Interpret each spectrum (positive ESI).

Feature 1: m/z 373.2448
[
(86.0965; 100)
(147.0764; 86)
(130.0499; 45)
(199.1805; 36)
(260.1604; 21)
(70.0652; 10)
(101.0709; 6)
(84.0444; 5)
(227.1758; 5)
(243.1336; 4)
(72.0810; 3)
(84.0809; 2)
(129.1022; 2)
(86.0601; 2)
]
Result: Tentatively Ile-Ile-Gln, CCC(C)C(N)C(=O)NC(C(=O)NC(CCC(N)=O)C(=O)O)C(C)CC or a related isomer (C17H32N4O5, [M+H]+). Likely class: Polypeptides. (p = 0.52). RT = 152 s.
Candidates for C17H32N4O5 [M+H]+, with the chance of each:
- Leu-Leu-Gln, CC(C)CC(N)C(=O)NC(CC(C)C)C(=O)NC(CCC(N)=O)C(=O)O 0.12
- Ile-Ile-Gln, CCC(C)C(N)C(=O)NC(C(=O)NC(CCC(N)=O)C(=O)O)C(C)CC 0.09
- Leu-Ile-Gln, CCC(C)C(NC(=O)C(N)CC(C)C)C(=O)NC(CCC(N)=O)C(=O)O 0.08
- Ile-Leu-Gln, CCC(C)C(N)C(=O)NC(CC(C)C)C(=O)NC(CCC(N)=O)C(=O)O 0.07
- other 0.64
Fragment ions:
- 70.0652 = C4H8N+
- 84.0444 = C4H6NO+
- 86.0965 = C5H12N+
- 101.0709 = C4H9N2O+
- 130.0499 = C5H8NO3+
- 147.0764 = C5H11N2O3+
- 199.1805 = C11H23N2O+
- 227.1758 = C12H23N2O2+
- 243.1336 = C11H19N2O4+
- 260.1604 = C11H22N3O4+

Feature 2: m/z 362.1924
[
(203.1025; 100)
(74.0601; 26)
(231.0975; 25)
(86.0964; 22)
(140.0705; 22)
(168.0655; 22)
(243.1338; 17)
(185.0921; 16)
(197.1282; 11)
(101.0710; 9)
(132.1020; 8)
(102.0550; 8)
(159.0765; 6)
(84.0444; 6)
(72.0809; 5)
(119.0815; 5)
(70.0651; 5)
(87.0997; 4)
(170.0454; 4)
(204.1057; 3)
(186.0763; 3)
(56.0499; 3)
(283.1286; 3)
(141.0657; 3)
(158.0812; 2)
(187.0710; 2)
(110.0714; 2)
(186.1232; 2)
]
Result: Tentatively Thr-Glu-Ile, CCC(C)C(NC(=O)C(CCC(=O)O)NC(=O)C(N)C(C)O)C(=O)O or a related isomer (C15H27N3O7, [M+H]+). Likely class: Polypeptides. (p = 0.51). RT = 153 s.
Candidates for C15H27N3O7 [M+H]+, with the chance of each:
- Thr-Glu-Leu, CC(C)CC(NC(=O)C(CCC(=O)O)NC(=O)C(N)C(C)O)C(=O)O 0.25
- Thr-Glu-Ile, CCC(C)C(NC(=O)C(CCC(=O)O)NC(=O)C(N)C(C)O)C(=O)O 0.09
- other 0.66
Fragment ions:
- 70.0651 = C4H8N+
- 72.0809 = C4H10N+
- 74.0601 = C3H8NO+
- 84.0444 = C4H6NO+
- 86.0964 = C5H12N+
- 101.0710 = C4H9N2O+
- 102.0550 = C4H8NO2+
- 119.0815 = C4H11N2O2+
- 132.1020 = C6H14NO2+
- 140.0705 = C7H10NO2+
- 159.0765 = C6H11N2O3+
- 168.0655 = C8H10NO3+
- 185.0921 = C8H13N2O3+
- 197.1282 = C10H17N2O2+
- 203.1025 = C8H15N2O4+
- 231.0975 = C9H15N2O5+
- 243.1338 = C11H19N2O4+

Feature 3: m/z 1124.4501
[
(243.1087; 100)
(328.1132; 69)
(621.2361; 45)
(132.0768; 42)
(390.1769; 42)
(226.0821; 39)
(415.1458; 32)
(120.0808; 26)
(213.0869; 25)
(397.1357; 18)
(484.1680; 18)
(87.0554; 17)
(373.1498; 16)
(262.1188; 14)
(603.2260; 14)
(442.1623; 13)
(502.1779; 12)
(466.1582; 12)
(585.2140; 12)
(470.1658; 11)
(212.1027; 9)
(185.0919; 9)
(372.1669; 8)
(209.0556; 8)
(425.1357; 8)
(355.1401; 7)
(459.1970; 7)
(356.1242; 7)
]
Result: Ion C50H74N7O18S2+, likely [2M+NH4]+ of C25H35N3O9S; structure open. Another ion of the same compound would help confirm this. (p = 0.78). RT = 154 s.
Fragment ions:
- 87.0554 = C3H7N2O+
- 120.0808 = C8H10N+
- 132.0768 = C4H10N3O2+
- 185.0919 = C8H13N2O3+
- 209.0556 = C9H9N2O4+
- 212.1027 = C9H14N3O3+
- 213.0869 = C9H13N2O4+
- 226.0821 = C9H12N3O4+
- 243.1087 = C9H15N4O4+
- 262.1188 = C13H16N3O3+

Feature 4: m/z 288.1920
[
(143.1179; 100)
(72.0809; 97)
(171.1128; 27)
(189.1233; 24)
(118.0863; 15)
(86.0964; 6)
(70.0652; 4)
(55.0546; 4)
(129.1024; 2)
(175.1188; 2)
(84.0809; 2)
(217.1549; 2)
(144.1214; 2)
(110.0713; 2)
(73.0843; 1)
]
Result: Tentatively Val-Ala-Val, CC(NC(=O)C(N)C(C)C)C(=O)NC(C(=O)O)C(C)C or a related isomer (C13H25N3O4, [M+H]+). Likely class: Polypeptides. (p = 0.53). RT = 155 s.
Candidates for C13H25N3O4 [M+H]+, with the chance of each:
- Val-Ala-Val, CC(NC(=O)C(N)C(C)C)C(=O)NC(C(=O)O)C(C)C 0.53
- other 0.47
Fragment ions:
- 70.0652 = C4H8N+
- 72.0809 = C4H10N+
- 86.0964 = C5H12N+
- 118.0863 = C5H12NO2+
- 143.1179 = C7H15N2O+
- 171.1128 = C8H15N2O2+
- 189.1233 = C8H17N2O3+ loss of C5H9NO

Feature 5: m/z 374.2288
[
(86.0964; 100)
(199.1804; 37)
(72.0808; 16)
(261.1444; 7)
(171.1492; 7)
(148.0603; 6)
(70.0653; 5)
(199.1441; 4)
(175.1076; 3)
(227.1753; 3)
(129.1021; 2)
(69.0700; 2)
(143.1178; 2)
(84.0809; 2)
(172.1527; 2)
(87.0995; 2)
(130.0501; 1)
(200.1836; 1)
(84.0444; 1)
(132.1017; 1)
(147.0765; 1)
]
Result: Tentatively Ile-Ile-Glu, CCC(C)C(N)C(=O)NC(C(=O)NC(CCC(=O)O)C(=O)O)C(C)CC or a related isomer (C17H31N3O6, [M+H]+). (p = 0.51). RT = 155 s.
Candidates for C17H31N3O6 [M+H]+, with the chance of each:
- Ile-Ile-Glu, CCC(C)C(N)C(=O)NC(C(=O)NC(CCC(=O)O)C(=O)O)C(C)CC 0.16
- Leu-Leu-Glu, CC(C)CC(N)C(=O)NC(CC(C)C)C(=O)NC(CCC(=O)O)C(=O)O 0.10
- Ile-Leu-Glu, CCC(C)C(N)C(=O)NC(CC(C)C)C(=O)NC(CCC(=O)O)C(=O)O 0.07
- Leu-Ile-Glu, CCC(C)C(NC(=O)C(N)CC(C)C)C(=O)NC(CCC(=O)O)C(=O)O 0.05
- other 0.62
Fragment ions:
- 70.0653 = C4H8N+
- 72.0808 = C4H10N+
- 86.0964 = C5H12N+
- 148.0603 = C5H10NO4+
- 171.1492 = C9H19N2O+
- 199.1441 = C10H19N2O2+
- 199.1804 = C11H23N2O+
- 261.1444 = C11H21N2O5+

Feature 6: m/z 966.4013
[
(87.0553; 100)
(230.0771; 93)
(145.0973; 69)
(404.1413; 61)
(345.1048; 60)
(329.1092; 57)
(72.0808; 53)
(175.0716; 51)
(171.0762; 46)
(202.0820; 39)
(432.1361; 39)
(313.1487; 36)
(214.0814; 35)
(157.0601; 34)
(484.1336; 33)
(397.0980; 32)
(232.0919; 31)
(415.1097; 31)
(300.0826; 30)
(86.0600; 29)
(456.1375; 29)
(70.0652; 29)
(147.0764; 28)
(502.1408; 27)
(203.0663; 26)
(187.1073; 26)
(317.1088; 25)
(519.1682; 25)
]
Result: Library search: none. No formula scored well. Low-mass fragments fit 171.0762 C7H11N2O3+, 147.0764 C5H11N2O3+, 145.0973 C6H13N2O2+, 87.0553 C3H7N2O+, 86.0600 C4H8NO+, 72.0808 C4H10N+, 70.0652 C4H8N+. Commonly read as 70.0652 (proline immonium), though other structures fit. RT = 156 s

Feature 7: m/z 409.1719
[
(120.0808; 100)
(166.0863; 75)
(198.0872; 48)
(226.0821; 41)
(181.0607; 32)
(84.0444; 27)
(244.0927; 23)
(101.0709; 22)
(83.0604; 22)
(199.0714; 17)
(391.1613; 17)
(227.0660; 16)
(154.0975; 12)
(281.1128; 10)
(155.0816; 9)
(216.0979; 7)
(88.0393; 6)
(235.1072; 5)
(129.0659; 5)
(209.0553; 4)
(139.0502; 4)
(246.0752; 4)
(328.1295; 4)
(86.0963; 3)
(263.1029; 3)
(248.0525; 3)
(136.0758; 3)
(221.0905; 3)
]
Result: Tentatively Gln-Asp-Phe, NC(=O)CCC(N)C(=O)NC(CC(=O)O)C(=O)NC(Cc1ccccc1)C(=O)O or a related isomer (C18H24N4O7, [M+H]+). Likely class: Polypeptides. (p = 0.65). RT = 156 s.
Candidates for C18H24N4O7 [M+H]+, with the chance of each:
- Gln-Asp-Phe, NC(=O)CCC(N)C(=O)NC(CC(=O)O)C(=O)NC(Cc1ccccc1)C(=O)O 0.65
- other 0.35
Fragment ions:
- 83.0604 = C4H7N2+
- 84.0444 = C4H6NO+
- 88.0393 = C3H6NO2+
- 101.0709 = C4H9N2O+
- 120.0808 = C8H10N+
- 129.0659 = C5H9N2O2+
- 154.0975 = C7H12N3O+
- 155.0816 = C7H11N2O2+
- 166.0863 = C9H12NO2+
- 181.0607 = C8H9N2O3+
- 198.0872 = C8H12N3O3+
- 199.0714 = C8H11N2O4+
- 216.0979 = C8H14N3O4+
- 226.0821 = C9H12N3O4+
- 227.0660 = C9H11N2O5+
- 235.1072 = C12H15N2O3+
- 244.0927 = C9H14N3O5+
- 281.1128 = C13H17N2O5+
- 391.1613 = C18H23N4O6+ loss of H2O

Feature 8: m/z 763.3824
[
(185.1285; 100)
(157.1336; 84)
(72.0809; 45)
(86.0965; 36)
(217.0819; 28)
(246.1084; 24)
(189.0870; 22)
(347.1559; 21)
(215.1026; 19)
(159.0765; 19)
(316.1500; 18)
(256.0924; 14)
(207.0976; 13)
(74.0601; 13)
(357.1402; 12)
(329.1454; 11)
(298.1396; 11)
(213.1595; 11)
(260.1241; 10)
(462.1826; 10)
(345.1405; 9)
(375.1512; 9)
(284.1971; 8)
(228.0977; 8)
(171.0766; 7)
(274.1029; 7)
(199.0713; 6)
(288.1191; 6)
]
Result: Ion C31H55N8O14+, likely [M+H]+ of C31H54N8O14; structure open. Likely class: Polypeptides. (p = 0.78). RT = 158 s.
Fragment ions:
- 72.0809 = C4H10N+
- 74.0601 = C3H8NO+
- 86.0965 = C5H12N+
- 157.1336 = C8H17N2O+
- 159.0765 = C6H11N2O3+
- 171.0766 = C7H11N2O3+
- 185.1285 = C9H17N2O2+
- 189.0870 = C7H13N2O4+
- 199.0713 = C8H11N2O4+
- 207.0976 = C7H15N2O5+
- 213.1595 = C11H21N2O2+
- 215.1026 = C9H15N2O4+
- 217.0819 = C8H13N2O5+
- 228.0977 = C9H14N3O4+
- 246.1084 = C9H16N3O5+
- 256.0924 = C10H14N3O5+
- 260.1241 = C10H18N3O5+
- 274.1029 = C10H16N3O6+
- 284.1971 = C14H26N3O3+
- 288.1191 = C11H18N3O6+
- 298.1396 = C13H20N3O5+
- 316.1500 = C13H22N3O6+
- 329.1454 = C13H21N4O6+
- 345.1405 = C13H21N4O7+

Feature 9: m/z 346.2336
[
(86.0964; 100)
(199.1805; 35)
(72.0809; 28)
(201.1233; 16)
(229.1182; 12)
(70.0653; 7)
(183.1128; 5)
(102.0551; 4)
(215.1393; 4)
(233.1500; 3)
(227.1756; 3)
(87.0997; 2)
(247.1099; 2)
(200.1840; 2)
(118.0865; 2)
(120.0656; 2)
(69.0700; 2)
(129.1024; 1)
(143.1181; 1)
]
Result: Tentatively Leu-Leu-Thr, CC(C)CC(N)C(=O)NC(CC(C)C)C(=O)NC(C(=O)O)C(C)O or a related isomer (C16H31N3O5, [M+H]+). Likely class: Polypeptides. (p = 0.50). RT = 159 s.
Fragment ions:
- 70.0653 = C4H8N+
- 72.0809 = C4H10N+
- 86.0964 = C5H12N+
- 102.0551 = C4H8NO2+
- 183.1128 = C9H15N2O2+
- 199.1805 = C11H23N2O+
- 201.1233 = C9H17N2O3+
- 229.1182 = C10H17N2O4+

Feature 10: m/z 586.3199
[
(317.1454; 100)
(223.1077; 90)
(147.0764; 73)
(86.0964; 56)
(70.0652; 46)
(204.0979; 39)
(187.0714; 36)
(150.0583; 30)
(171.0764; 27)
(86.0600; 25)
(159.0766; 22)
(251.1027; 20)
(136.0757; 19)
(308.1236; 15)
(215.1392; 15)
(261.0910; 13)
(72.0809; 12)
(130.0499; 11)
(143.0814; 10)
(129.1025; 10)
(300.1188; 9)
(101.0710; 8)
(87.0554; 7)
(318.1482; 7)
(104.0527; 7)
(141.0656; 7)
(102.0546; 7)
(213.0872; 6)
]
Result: Tentative composition C25H44N7O9+. A better scan would help confirm this. (p = 0.76). RT = 160 s.
Candidates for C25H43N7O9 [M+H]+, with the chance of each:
- CCC(C)C(NC(=O)C1CCCN1C(=O)C(CC(=O)O)NC(=O)C(CC(N)=O)NC(=O)C(N)CCCCN)C(=O)O (in silico) 0.06
- CC(C)CC(NC(=O)C1CCCN1C(=O)C(CC(=O)O)NC(=O)C(N)CCCCNC(=O)CNC(=O)CN)C(=O)O (in silico) 0.04
- other 0.90
Fragment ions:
- 70.0652 = C4H8N+
- 72.0809 = C4H10N+
- 86.0600 = C4H8NO+
- 86.0964 = C5H12N+
- 87.0554 = C3H7N2O+
- 101.0710 = C4H9N2O+
- 102.0546 = C4H8NO2+
- 129.1025 = C6H13N2O+
- 130.0499 = C5H8NO3+
- 136.0757 = C8H10NO+
- 141.0656 = C6H9N2O2+
- 143.0814 = C6H11N2O2+
- 147.0764 = C5H11N2O3+
- 159.0766 = C6H11N2O3+
- 171.0764 = C7H11N2O3+
- 187.0714 = C7H11N2O4+
- 204.0979 = C7H14N3O4+
- 213.0872 = C9H13N2O4+
- 215.1392 = C10H19N2O3+
- 223.1077 = C11H15N2O3+
- 251.1027 = C12H15N2O4+
- 261.0910 = C18H13O2+
- 300.1188 = C12H18N3O6+
- 308.1236 = C14H18N3O5+
- 317.1454 = C12H21N4O6+

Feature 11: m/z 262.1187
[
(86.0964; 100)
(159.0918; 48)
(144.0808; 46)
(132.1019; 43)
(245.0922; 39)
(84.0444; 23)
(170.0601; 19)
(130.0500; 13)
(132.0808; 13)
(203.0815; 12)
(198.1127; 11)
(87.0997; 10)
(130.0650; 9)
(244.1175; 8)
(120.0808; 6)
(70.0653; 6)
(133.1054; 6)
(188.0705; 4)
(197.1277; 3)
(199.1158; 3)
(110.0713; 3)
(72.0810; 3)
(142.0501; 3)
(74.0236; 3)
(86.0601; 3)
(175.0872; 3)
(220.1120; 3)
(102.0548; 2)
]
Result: [M+H]+ of C13H15N3O3; probably Trp-gly, NC(Cc1c[nH]c2ccccc12)C(=O)NCC(=O)O or a near isomer. Likely class: Carboxylic acids and derivatives. (p = 0.77). RT = 160 s.
Candidates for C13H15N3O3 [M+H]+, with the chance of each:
- Trp-gly, NC(Cc1c[nH]c2ccccc12)C(=O)NCC(=O)O 0.77
- other 0.23
Fragment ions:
- 70.0653 = C4H8N+
- 84.0444 = C4H6NO+
- 86.0964 = C5H12N+
- 120.0808 = C8H10N+
- 130.0500 = C5H8NO3+
- 130.0650 = C9H8N+
- 132.0808 = C9H10N+
- 144.0808 = C10H10N+
- 159.0918 = C10H11N2+
- 170.0601 = C11H8NO+ loss of C2H8N2O2
- 203.0815 = C11H11N2O2+ loss of C2H5NO
- 245.0922 = C13H13N2O3+ loss of NH3

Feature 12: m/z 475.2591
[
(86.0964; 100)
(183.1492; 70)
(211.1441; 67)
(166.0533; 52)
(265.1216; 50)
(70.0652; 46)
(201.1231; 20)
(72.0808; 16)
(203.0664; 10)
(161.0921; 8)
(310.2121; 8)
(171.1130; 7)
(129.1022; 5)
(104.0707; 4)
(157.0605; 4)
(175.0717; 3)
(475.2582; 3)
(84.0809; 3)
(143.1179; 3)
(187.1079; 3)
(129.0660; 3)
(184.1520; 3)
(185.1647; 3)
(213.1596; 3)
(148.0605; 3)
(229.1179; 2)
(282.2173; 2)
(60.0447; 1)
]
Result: Ion C21H39N4O6S+, likely [M+H]+ of C21H38N4O6S; structure open. Likely class: Polypeptides. (p = 0.90). RT = 161 s.
Candidates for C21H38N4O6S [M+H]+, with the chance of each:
- CCC(C)C(NC(=O)C1CCCN1)C(=O)NC(C(=O)NC(CCS(C)=O)C(=O)O)C(C)C (in silico) 0.13
- CC(C)CC(NC(=O)C1CCCN1)C(=O)NC(C(=O)NC(CCS(C)=O)C(=O)O)C(C)C (in silico) 0.04
- other 0.83
Fragment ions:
- 70.0652 = C4H8N+
- 72.0808 = C4H10N+
- 86.0964 = C5H12N+
- 129.1022 = C6H13N2O+
- 161.0921 = C6H13N2O3+
- 166.0533 = C5H12NO3S+
- 171.1130 = C8H15N2O2+
- 183.1492 = C10H19N2O+
- 201.1231 = C9H17N2O3+
- 203.0664 = C7H11N2O5+
- 211.1441 = C11H19N2O2+
- 310.2121 = C16H28N3O3+
- 475.2582 = precursor

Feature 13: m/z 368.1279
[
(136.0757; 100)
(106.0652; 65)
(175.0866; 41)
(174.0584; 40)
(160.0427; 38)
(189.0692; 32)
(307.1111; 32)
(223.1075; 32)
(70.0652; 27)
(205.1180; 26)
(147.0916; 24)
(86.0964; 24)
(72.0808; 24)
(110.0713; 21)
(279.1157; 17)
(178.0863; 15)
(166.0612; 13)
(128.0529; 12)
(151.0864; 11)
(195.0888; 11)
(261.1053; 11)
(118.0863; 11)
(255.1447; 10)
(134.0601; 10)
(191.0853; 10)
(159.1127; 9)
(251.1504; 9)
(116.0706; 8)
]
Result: Tentatively CC1(C)SC(C(NC(=O)C(N)c2ccccc2)C(=O)O)NC1C(=O)O or a related isomer (C16H21N3O5S, [M+H]+). Likely class: Carboxylic acids and derivatives. (p = 0.53). RT = 162 s.
Candidates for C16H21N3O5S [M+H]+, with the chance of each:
- CC1(C)SC(C(NC(=O)C(N)c2ccccc2)C(=O)O)NC1C(=O)O 0.53
- other 0.47
Fragment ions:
- 70.0652 = C4H8N+
- 72.0808 = C4H10N+
- 86.0964 = C5H12N+
- 106.0652 = C7H8N+
- 110.0713 = C5H8N3+
- 116.0706 = C5H10NO2+
- 118.0863 = C5H12NO2+
- 128.0529 = C6H10NS+
- 134.0601 = C8H8NO+
- 136.0757 = C8H10NO+
- 147.0916 = C9H11N2+
- 151.0864 = C8H11N2O+
- 159.1127 = C7H15N2O2+
- 160.0427 = C6H10NO2S+
- 166.0612 = C7H8N3O2+
- 174.0584 = C7H12NO2S+
- 175.0866 = C10H11N2O+
- 178.0863 = C10H12NO2+
- 195.0888 = C10H13NO3+•
- 205.1180 = C8H17N2O4+
- 223.1075 = C11H15N2O3+
- 261.1053 = C14H17N2OS+
- 279.1157 = C14H19N2O2S+ loss of C2H3NO3
- 307.1111 = C15H19N2O3S+ loss of CH3NO2

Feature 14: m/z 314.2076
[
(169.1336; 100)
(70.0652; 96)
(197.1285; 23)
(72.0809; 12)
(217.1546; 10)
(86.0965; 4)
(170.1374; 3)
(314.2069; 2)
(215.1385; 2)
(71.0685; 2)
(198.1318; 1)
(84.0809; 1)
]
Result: [M+H]+ of C15H27N3O4; probably Pro-Val-Val, CC(C)C(NC(=O)C(NC(=O)C1CCCN1)C(C)C)C(=O)O or a near isomer. Likely class: Polypeptides. (p = 0.75). RT = 163 s.
Candidates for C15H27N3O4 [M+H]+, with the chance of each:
- Pro-Val-Val, CC(C)C(NC(=O)C(NC(=O)C1CCCN1)C(C)C)C(=O)O 0.75
- other 0.25
Fragment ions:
- 70.0652 = C4H8N+
- 72.0809 = C4H10N+
- 169.1336 = C9H17N2O+
- 197.1285 = C10H17N2O2+
- 217.1546 = C10H21N2O3+ loss of C5H7NO
- 314.2069 = precursor

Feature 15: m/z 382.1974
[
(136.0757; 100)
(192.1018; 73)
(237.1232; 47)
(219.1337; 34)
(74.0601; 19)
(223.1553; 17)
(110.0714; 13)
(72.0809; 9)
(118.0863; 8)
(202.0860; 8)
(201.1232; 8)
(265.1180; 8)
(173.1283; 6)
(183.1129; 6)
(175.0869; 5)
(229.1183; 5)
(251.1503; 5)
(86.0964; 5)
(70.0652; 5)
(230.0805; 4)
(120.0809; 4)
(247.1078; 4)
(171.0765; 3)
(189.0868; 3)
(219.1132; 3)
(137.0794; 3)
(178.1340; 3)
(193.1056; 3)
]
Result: Tentatively Tyr-Thr-Val, CC(C)C(NC(=O)C(NC(=O)C(N)Cc1ccc(O)cc1)C(C)O)C(=O)O or a related isomer (C18H27N3O6, [M+H]+). Likely class: Carboxylic acids and derivatives. (p = 0.56). RT = 163 s.
Candidates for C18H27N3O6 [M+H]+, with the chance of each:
- Tyr-Thr-Val, CC(C)C(NC(=O)C(NC(=O)C(N)Cc1ccc(O)cc1)C(C)O)C(=O)O 0.56
- other 0.44
Fragment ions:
- 70.0652 = C4H8N+
- 72.0809 = C4H10N+
- 74.0601 = C3H8NO+
- 86.0964 = C5H12N+
- 110.0714 = C5H8N3+
- 118.0863 = C5H12NO2+
- 136.0757 = C8H10NO+
- 173.1283 = C8H17N2O2+
- 175.0869 = C10H11N2O+
- 183.1129 = C9H15N2O2+
- 192.1018 = C11H14NO2+
- 201.1232 = C9H17N2O3+
- 202.0860 = C12H12NO2+
- 219.1337 = C9H19N2O4+
- 229.1183 = C10H17N2O4+
- 237.1232 = C12H17N2O3+
- 265.1180 = C13H17N2O4+

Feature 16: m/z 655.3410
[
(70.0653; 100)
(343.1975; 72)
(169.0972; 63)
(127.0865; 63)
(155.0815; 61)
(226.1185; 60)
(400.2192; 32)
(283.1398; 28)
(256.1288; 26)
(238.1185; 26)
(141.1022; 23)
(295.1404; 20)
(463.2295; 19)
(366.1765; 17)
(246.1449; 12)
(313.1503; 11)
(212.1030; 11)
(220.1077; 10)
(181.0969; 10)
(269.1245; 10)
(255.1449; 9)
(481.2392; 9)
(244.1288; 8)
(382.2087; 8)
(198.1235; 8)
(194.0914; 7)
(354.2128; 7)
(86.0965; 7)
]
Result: Ion C28H47N8O10+, likely [M+H]+ of C28H46N8O10; structure open. Likely class: Polypeptides. (p = 0.86). RT = 163 s.
Candidates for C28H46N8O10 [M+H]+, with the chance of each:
- CC(NC(=O)C1CCCN1C(=O)CNC(=O)C(NC(=O)C1CCCN1C(=O)CN)C(C)O)C(=O)NCC(=O)NC(C(=O)O)C(C)C (in silico) 0.15
- other 0.85
Fragment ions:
- 70.0653 = C4H8N+
- 86.0965 = C5H12N+
- 127.0865 = C6H11N2O+
- 141.1022 = C7H13N2O+
- 155.0815 = C7H11N2O2+
- 169.0972 = C8H13N2O2+
- 181.0969 = C9H13N2O2+
- 198.1235 = C9H16N3O2+
- 212.1030 = C9H14N3O3+
- 220.1077 = C11H14N3O2+
- 226.1185 = C10H16N3O3+
- 238.1185 = C11H16N3O3+
- 244.1288 = C10H18N3O4+
- 246.1449 = C10H20N3O4+
- 255.1449 = C11H19N4O3+
- 256.1288 = C11H18N3O4+
- 269.1245 = C11H17N4O4+
- 382.2087 = C17H28N5O5+
- 481.2392 = C21H33N6O7+

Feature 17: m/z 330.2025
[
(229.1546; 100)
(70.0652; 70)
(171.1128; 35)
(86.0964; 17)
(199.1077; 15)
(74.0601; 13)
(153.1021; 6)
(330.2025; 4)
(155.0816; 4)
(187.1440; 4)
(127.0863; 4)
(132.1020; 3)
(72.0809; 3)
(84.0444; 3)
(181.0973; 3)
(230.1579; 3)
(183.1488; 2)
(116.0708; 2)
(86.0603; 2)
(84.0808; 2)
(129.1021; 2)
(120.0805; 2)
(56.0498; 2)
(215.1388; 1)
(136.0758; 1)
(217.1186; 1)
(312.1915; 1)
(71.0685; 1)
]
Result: Ion C15H28N3O5+, likely [M+H]+ of C15H27N3O5; structure open. Likely class: Carboxylic acids and derivatives. (p = 1.00). RT = 164 s.
Candidates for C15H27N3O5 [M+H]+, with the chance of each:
- Thr-Pro-Ile, CCC(C)C(NC(=O)C1CCCN1C(=O)C(N)C(C)O)C(=O)O 0.27
- Thr-Pro-Leu, CC(C)CC(NC(=O)C1CCCN1C(=O)C(N)C(C)O)C(=O)O 0.15
- other 0.58
Fragment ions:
- 70.0652 = C4H8N+
- 74.0601 = C3H8NO+
- 86.0964 = C5H12N+
- 153.1021 = C8H13N2O+
- 155.0816 = C7H11N2O2+
- 171.1128 = C8H15N2O2+
- 187.1440 = C9H19N2O2+
- 199.1077 = C9H15N2O3+
- 229.1546 = C11H21N2O3+
- 330.2025 = precursor

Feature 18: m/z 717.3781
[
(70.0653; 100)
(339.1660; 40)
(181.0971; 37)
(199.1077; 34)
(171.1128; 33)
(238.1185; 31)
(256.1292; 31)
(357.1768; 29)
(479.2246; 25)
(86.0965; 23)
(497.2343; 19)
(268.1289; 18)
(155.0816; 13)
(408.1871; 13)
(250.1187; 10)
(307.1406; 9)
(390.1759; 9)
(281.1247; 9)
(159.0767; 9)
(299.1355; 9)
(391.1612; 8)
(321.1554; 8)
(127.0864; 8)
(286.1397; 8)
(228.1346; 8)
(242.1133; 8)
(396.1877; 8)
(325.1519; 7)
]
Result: Tentative composition C30H53N8O12+. (p = 0.52). RT = 166 s.
Fragment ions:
- 70.0653 = C4H8N+
- 86.0965 = C5H12N+
- 127.0864 = C6H11N2O+
- 155.0816 = C7H11N2O2+
- 159.0767 = C6H11N2O3+
- 171.1128 = C8H15N2O2+
- 181.0971 = C9H13N2O2+
- 199.1077 = C9H15N2O3+
- 228.1346 = C10H18N3O3+
- 238.1185 = C11H16N3O3+
- 242.1133 = C10H16N3O4+
- 250.1187 = C12H16N3O3+
- 256.1292 = C11H18N3O4+
- 268.1289 = C12H18N3O4+
- 281.1247 = C12H17N4O4+
- 286.1397 = C12H20N3O5+
- 325.1519 = C15H17N8O+

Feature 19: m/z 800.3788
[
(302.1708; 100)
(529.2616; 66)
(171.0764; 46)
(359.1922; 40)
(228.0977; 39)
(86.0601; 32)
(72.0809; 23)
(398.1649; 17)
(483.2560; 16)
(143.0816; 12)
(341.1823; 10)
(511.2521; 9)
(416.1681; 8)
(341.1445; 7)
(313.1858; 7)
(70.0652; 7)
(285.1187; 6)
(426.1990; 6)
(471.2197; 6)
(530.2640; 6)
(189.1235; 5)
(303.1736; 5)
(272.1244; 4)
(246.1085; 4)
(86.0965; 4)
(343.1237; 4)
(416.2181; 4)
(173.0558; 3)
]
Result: Tentative composition C33H54N9O14+. (p = 0.54). RT = 168 s.
Fragment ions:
- 70.0652 = C4H8N+
- 72.0809 = C4H10N+
- 86.0601 = C4H8NO+
- 86.0965 = C5H12N+
- 143.0816 = C6H11N2O2+
- 171.0764 = C7H11N2O3+
- 189.1235 = C8H17N2O3+
- 228.0977 = C9H14N3O4+
- 246.1085 = C9H16N3O5+
- 272.1244 = C11H18N3O5+
- 302.1708 = C13H24N3O5+
- 313.1858 = C13H29O8+
- 416.1681 = C18H22N7O5+

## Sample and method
Species named by the depositors: Mammalia
MS platform: Q Exactive
Preparation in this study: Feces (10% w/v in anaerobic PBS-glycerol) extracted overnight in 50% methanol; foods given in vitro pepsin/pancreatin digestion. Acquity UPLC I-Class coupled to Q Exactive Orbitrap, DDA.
This injection: method: LC-MS/MS, Q Exactive, DDA; extract: 50% methanol; material: in vitro digested food
Data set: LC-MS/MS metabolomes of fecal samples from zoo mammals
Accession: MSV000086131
